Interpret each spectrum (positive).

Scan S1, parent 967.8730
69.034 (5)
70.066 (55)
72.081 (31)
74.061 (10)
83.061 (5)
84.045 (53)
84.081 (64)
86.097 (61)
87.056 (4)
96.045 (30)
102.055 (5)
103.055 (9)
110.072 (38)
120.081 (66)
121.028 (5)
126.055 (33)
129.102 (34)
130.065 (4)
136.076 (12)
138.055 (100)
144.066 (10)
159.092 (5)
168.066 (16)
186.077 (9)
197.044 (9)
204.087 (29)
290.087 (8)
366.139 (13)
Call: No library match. No formula scored well. Small ions: 159.092 C10H11N2+, 144.066 C6H10NO3+, 120.081 C8H10N+, 110.072 C5H8N3+, 103.055 C8H7+, 96.045 C5H6NO+, 86.097 C5H12N+, 84.081 C5H10N+, 84.045 C4H6NO+, 74.061 C3H8NO+, 72.081 C4H10N+, 70.066 C4H8N+, 69.034 C4H5O+. Often a marker: 120.081 (phenylalanine immonium), 110.072 (histidine immonium), 86.097 (leucine or isoleucine immonium); isomers are possible. Eluted at 5.1 min.

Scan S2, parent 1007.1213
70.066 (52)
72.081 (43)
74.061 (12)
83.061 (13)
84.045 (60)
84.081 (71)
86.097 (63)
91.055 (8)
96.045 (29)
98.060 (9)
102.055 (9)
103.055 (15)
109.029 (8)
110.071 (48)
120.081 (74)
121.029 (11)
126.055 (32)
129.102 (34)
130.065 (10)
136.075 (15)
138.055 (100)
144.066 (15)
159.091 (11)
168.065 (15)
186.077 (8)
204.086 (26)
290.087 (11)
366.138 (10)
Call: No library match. No formula scored well. Small ions: 159.091 C10H11N2+, 144.066 C6H10NO3+, 130.065 C9H8N+, 120.081 C8H10N+, 110.071 C5H8N3+, 109.029 C6H5O2+, 103.055 C8H7+, 102.055 C4H8NO2+, 98.060 C5H8NO+, 96.045 C5H6NO+, 91.055 C7H7+, 86.097 C5H12N+, 84.081 C5H10N+, 84.045 C4H6NO+, 83.061 C4H7N2+, 74.061 C3H8NO+, 72.081 C4H10N+, 70.066 C4H8N+. Often a marker: 120.081 (phenylalanine immonium), 110.071 (histidine immonium), 86.097 (leucine or isoleucine immonium); isomers are possible. Eluted at 5.2 min.

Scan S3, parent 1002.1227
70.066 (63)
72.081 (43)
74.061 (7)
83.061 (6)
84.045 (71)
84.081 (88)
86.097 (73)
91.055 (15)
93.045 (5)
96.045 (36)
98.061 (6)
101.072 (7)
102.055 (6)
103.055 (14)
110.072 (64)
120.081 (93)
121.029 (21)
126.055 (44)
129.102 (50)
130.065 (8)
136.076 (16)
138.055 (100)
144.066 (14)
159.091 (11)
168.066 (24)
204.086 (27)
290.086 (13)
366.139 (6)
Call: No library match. No formula scored well. Small ions: 159.091 C10H11N2+, 144.066 C6H10NO3+, 130.065 C9H8N+, 120.081 C8H10N+, 110.072 C5H8N3+, 103.055 C8H7+, 102.055 C4H8NO2+, 101.072 C4H9N2O+, 98.061 C5H8NO+, 96.045 C5H6NO+, 93.045 C5H5N2+, 91.055 C7H7+, 86.097 C5H12N+, 84.081 C5H10N+, 84.045 C4H6NO+, 83.061 C4H7N2+, 74.061 C3H8NO+, 72.081 C4H10N+, 70.066 C4H8N+. Often a marker: 120.081 (phenylalanine immonium), 110.072 (histidine immonium), 86.097 (leucine or isoleucine immonium); isomers are possible. Eluted at 5.2 min.

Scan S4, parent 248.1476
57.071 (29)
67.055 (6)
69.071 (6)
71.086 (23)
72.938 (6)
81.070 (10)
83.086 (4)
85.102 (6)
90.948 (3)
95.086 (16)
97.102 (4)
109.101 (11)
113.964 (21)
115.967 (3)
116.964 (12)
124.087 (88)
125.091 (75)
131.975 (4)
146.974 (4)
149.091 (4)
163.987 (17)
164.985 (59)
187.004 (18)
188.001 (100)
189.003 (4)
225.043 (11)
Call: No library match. No formula scored well. Small ions: 124.087 C6H10N3+, 109.101 C8H13+, 95.086 C7H11+, 85.102 C6H13+, 81.070 C6H9+, 71.086 C5H11+, 69.071 C5H9+, 67.055 C5H7+, 57.071 C4H9+. Eluted at 8.7 min.

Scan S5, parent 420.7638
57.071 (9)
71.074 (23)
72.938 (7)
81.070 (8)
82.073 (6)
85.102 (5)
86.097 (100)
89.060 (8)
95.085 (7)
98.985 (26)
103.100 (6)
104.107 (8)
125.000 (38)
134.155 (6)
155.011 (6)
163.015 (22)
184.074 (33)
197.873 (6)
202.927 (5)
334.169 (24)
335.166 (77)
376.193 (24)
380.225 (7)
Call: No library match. No formula scored well. Small ions: 104.107 C5H14NO+, 95.085 C7H11+, 89.060 C4H9O2+, 86.097 C5H12N+, 85.102 C6H13+, 81.070 C6H9+, 57.071 C4H9+. Eluted at 8.8 min.

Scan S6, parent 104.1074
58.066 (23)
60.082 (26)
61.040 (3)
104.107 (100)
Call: Best ion formula, uncertain: C5H14NO+. Possibly formed in the source. Eluted at 9.1 min.
Assigned peaks: 58.066: C3H8N+ (C2H6O lost); 60.082: C3H10N+ (C2H4O lost); 104.107: C5H14NO+ (precursor)

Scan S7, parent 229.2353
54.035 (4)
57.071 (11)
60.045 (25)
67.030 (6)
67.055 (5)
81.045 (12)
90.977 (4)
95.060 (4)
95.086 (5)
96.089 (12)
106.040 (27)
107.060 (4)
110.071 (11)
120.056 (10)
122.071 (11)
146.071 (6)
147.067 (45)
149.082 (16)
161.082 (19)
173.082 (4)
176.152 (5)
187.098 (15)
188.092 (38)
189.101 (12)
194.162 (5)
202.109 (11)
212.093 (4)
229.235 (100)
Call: Best ion formula, uncertain: C14H30NO+. What was isolated is the M+1 isotope of that ion. Eluted at 10.9 min.

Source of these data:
Instrument: Q Exactive
Run type: blank
Method: polar C18, positive mode, Q Exactive
Study: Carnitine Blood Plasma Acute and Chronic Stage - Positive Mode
